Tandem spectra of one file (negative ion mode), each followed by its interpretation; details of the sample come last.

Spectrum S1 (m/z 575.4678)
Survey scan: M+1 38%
strong (>30%): 297.2414 [C18H33O3-] 279.2321 [C18H31O2-] 559.4747 295.2270 [C18H31O3-] 281.2479 [C18H33O2-] 557.4616 533.4913
medium (5-30%): 277.2158 [C18H29O2-] 303.2350 168.0423 [C8H8O4-•] 296.2301 534.4970 531.4821 280.2376 515.4865 278.2198 575.4739 251.2328 171.0062 513.4650 [C35H61O2- (loss of CH2O3)] 298.2466 514.4692 [C35H62O2-•]
Interpretation: Likely formula C36H64O5 ([M-H]-, ion C36H63O5-). This scan alone may not settle the call. RT = 638 s Collision energy 44.

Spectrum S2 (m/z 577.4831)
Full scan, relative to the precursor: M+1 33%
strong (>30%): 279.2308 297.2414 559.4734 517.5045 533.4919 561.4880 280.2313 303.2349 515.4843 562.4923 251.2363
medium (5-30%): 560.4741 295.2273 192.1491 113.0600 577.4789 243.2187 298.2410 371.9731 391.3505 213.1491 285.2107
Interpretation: Tentative composition C36H65O5-. This scan alone may not settle the call. RT = 638 s Collision energy 44.

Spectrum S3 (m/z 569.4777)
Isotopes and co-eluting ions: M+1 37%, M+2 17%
strong (>30%): 315.2545 225.2214 [C15H29O-] 271.2272 [C16H31O3-]
medium (5-30%): 569.4785 [C34H65O6- precursor] 297.2393 [C18H33O3-] 272.2285 295.2265 [C18H31O3-] 253.2153 [C16H29O2-] 525.4865 [C33H65O4- (loss of CO2)] 316.2424 225.1908 316.2561 313.2350 [C18H33O4-] 526.4925 242.7575 141.1295 551.4764 415.9562 552.4605 552.3824 517.4191 [C33H57O4- (loss of CH8O2)] 284.2701
Interpretation: Tentative composition C34H65O6-. This scan alone may not settle the call. RT = 639 s Collision energy 43.

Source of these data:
Source: Homo sapiens
Mass spectrometer: Agilent 6550 QTOF
This injection: method: RPLC negative mode; material: follicular fluid; clinical group: unexplained infertility; sample source: Follicular fluid; fertility status: UI
Title: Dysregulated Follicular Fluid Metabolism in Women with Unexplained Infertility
